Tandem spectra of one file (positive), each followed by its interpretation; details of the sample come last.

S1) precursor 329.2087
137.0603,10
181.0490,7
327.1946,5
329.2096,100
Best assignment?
Tentative composition C19H30NaO3+. Eluted at 4.0 min.

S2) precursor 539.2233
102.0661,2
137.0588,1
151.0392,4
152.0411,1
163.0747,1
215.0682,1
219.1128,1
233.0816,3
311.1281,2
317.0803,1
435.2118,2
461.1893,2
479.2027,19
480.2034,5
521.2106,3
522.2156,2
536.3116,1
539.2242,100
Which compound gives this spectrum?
Mass differences fit C2H4O2 to 479.2027. Tentative composition C28H36NaO9+. A better scan would help confirm this. Eluted at 3.3 min.

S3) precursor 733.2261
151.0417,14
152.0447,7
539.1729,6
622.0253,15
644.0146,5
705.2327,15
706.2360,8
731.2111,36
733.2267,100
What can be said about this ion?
Mass differences fit CO to 705.2327. Tentative composition C40H38NaO12+. This ion alone may not settle the call. Eluted at 3.5 min.

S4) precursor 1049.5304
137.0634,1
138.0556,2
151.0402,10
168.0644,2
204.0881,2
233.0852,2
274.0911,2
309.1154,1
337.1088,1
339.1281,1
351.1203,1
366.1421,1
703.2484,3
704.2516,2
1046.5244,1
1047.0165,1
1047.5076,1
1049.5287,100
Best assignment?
Ion formula C52H82NaO20+; adduct and structure open. This ion alone may not settle the call. Eluted at 3.7 min.

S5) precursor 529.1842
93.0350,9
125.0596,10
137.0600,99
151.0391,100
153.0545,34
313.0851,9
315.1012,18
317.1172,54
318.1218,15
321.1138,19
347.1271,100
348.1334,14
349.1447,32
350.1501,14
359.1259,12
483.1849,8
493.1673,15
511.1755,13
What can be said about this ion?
Tentative composition C31H29O8+. Eluted at 3.6 min.

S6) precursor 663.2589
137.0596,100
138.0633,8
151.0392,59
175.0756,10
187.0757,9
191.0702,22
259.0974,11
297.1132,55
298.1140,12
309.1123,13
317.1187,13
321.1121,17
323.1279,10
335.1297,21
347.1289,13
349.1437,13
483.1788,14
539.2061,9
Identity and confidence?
Tentative composition C40H39O9+. Eluted at 3.6 min.

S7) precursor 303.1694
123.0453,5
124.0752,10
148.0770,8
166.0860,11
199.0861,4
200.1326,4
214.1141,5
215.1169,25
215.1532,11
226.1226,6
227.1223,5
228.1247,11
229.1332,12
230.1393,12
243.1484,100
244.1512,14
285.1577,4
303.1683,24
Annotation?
Mass differences fit C2H4O2 to 243.1484. Tentative composition C17H23N2O3+. A better scan would help confirm this. Eluted at 3.3 min.

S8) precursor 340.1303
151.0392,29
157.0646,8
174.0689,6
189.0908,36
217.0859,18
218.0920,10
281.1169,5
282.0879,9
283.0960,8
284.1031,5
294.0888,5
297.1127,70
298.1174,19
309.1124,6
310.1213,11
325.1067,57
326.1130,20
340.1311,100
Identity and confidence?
Reads as calcium adduct ion (CaC14H24N2O5+). Eluted at 4.0 min.

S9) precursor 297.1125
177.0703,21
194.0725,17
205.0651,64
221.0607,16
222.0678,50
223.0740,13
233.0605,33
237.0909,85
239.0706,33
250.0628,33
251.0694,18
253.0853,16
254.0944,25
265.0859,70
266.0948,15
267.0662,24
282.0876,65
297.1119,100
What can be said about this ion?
Mass differences fit CH4O to 265.0859, C2H4O2 to 237.0909. Ion C18H17O4+, likely [M+H]+ of C18H16O4; structure open. Eluted at 3.6 min.
Ranked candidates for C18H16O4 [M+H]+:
5-(4-hydroxy-3-methoxyphenyl)-3-methoxynaphthalen-2-ol, COc1cc(-c2cccc3cc(O)c(OC)cc23)ccc1O, p=0.37
Dehydroxymethylailanthoidol, C=Cc1cc(OC)c2oc(-c3ccc(O)c(OC)c3)cc2c1, p=0.11
8-(4-hydroxy-3-methoxyphenyl)-3-methoxynaphthalen-2-ol, COc1cc(-c2cccc3cc(OC)c(O)cc23)ccc1O, p=0.09
COc1ccc(C=Cc2cc(OC)c3ccoc3c2)cc1O, p=0.05
COc1ccc(C=Cc2cc(OC)c3occc3c2)cc1O, p=0.05
something else, p=0.33

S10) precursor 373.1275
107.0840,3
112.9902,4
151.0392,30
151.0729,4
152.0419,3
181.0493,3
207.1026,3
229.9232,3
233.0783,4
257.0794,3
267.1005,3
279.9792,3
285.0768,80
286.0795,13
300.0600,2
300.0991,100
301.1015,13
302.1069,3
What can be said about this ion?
Tentative composition C20H21O7+. This ion alone may not settle the call. Eluted at 3.2 min.

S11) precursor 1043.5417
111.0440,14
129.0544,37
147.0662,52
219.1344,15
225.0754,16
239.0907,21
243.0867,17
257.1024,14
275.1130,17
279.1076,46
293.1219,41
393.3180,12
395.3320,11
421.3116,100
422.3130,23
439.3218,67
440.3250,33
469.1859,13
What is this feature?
[M+H]+ of C52H82O21; a weak lead is Ciwujianoside C1, C=C1CCC2(C(=O)OC3OC(COC4OC(CO)C(OC5OC(C)C(O)C(O)C5O)C(O)C4O)C(O)C(O)C3O)CCC3(C)C(=CCC4C5(C)CCC(OC6OCC(O)C(O)C6O)C(C)(C)C5CCC43C)C2C1 or something close to it. Eluted at 3.3 min.

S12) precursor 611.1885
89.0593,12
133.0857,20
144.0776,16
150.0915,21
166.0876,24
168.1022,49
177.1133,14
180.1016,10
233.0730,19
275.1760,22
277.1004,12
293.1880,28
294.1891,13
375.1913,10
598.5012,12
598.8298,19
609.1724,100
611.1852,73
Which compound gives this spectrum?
Low-mass fragments fit 168.1022 C9H14NO2+, 150.0915 C9H12NO+, 133.0857 C6H13O3+, 89.0593 C4H9O2+. Commonly read as 133.0857 (polyethylene glycol unit), though other structures fit. Formula: undetermined. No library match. Eluted at 3.2 min.

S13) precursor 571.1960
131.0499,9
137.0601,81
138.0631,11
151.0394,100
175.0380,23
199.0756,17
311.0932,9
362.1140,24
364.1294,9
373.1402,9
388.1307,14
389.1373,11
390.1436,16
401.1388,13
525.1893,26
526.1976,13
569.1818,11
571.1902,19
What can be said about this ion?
Mass differences fit CH2O2 to 525.1893. Low-mass fragments fit 137.0601 C8H9O2+. Formula: undetermined. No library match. Eluted at 3.8 min.

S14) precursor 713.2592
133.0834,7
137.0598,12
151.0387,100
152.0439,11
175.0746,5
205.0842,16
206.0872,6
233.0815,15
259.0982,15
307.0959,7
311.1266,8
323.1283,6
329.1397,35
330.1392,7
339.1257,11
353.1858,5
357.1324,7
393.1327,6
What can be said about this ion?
Tentative composition C40H41O12+. This ion alone may not settle the call. Eluted at 3.2 min.

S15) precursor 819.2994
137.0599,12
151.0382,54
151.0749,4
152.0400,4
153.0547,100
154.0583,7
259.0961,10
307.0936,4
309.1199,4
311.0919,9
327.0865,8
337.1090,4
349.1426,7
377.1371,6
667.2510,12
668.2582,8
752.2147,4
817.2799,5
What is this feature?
Low-mass fragments fit 153.0547 C8H9O3+, 137.0599 C8H9O2+. Formula: undetermined. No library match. Eluted at 3.5 min.

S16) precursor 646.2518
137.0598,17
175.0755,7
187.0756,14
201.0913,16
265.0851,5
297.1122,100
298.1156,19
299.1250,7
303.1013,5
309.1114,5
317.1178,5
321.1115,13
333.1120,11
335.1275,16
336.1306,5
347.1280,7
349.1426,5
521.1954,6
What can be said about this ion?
Formula: undetermined. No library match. Eluted at 3.6 min.

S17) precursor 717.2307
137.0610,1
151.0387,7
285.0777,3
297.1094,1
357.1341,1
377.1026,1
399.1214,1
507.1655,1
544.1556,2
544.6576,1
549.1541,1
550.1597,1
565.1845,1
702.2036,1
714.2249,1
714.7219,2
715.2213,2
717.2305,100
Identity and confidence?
Ion formula C40H38NaO11+; adduct and structure open. This ion alone may not settle the call. Eluted at 3.5 min.

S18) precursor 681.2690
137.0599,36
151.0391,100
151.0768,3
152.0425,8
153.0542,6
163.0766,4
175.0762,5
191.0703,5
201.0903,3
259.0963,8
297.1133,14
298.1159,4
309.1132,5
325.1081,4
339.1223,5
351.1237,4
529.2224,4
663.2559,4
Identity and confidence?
[M+H]+ of C40H40O10; best candidate, uncertain: Ramonanin B, (rel)-, C=C1C(c2ccc(O)c(OC)c2)OC(c2ccc(O)c(OC)c2)C12CCC1=C(C2)C(c2ccc(O)c(OC)c2)OC1c1ccc(O)c(OC)c1. Eluted at 3.6 min.
Ranked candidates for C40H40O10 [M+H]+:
Ramonanin B, (rel)-, C=C1C(c2ccc(O)c(OC)c2)OC(c2ccc(O)c(OC)c2)C12CCC1=C(C2)C(c2ccc(O)c(OC)c2)OC1c1ccc(O)c(OC)c1, p=0.68
something else, p=0.32

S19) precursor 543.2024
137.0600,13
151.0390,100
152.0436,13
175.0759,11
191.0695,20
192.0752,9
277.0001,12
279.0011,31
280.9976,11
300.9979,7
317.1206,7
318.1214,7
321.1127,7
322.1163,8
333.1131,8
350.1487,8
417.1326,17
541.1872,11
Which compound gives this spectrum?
Low-mass fragments fit 137.0600 C8H9O2+. Formula: undetermined. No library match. Eluted at 3.7 min.

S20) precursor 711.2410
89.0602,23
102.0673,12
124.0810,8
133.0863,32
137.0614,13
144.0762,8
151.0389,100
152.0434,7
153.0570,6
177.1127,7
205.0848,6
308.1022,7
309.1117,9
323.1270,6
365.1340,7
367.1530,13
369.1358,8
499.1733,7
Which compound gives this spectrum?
Low-mass fragments fit 133.0863 C6H13O3+, 89.0602 C4H9O2+. Commonly read as 133.0863 (polyethylene glycol unit), 89.0602 (polyethylene glycol unit), though other structures fit. Formula: undetermined. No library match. Eluted at 3.2 min.

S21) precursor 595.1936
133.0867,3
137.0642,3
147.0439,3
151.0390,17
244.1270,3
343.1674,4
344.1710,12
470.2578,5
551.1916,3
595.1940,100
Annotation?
Tentative composition C33H32NaO9+. This ion alone may not settle the call. Eluted at 3.4 min.

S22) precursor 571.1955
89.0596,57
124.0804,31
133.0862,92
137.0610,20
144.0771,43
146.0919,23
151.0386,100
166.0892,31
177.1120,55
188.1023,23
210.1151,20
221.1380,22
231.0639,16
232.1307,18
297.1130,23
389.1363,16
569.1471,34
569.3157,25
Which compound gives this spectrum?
Low-mass fragments fit 144.0771 C5H10N3O2+, 133.0862 C6H13O3+, 89.0596 C4H9O2+. Commonly read as 133.0862 (polyethylene glycol unit), 89.0596 (polyethylene glycol unit), though other structures fit. Formula: undetermined. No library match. Eluted at 3.2 min.

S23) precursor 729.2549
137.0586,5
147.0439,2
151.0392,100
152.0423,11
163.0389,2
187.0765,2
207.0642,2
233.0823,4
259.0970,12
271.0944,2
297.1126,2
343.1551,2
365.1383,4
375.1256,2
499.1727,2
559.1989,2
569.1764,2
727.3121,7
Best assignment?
Ion C40H41O13+, likely [M+H]+ of C40H40O13; structure open. Eluted at 3.4 min.

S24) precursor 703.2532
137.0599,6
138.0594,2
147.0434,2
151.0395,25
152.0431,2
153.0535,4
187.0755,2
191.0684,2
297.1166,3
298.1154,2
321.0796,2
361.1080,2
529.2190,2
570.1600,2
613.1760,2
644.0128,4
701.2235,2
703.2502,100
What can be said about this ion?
Tentative composition C40H40NaO10+. A better scan would help confirm this. Eluted at 3.8 min.
Ranked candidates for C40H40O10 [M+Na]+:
Ramonanin B, (rel)-, C=C1C(c2ccc(O)c(OC)c2)OC(c2ccc(O)c(OC)c2)C12CCC1=C(C2)C(c2ccc(O)c(OC)c2)OC1c1ccc(O)c(OC)c1, p=0.27
C=C1C(c2ccc(O)c(OC)c2)OC(c2ccc(O)c(OC)c2)C12CCC1=C(C2)C(c2ccc(O)c(CO)c2)OC1c1ccc(O)c(CO)c1, p=0.03
something else, p=0.70

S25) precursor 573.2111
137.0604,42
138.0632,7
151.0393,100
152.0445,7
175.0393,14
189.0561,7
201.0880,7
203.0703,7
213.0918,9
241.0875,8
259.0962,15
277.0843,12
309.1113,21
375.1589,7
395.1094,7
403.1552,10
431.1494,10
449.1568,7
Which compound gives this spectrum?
Tentative composition C33H33O9+. Eluted at 3.4 min.
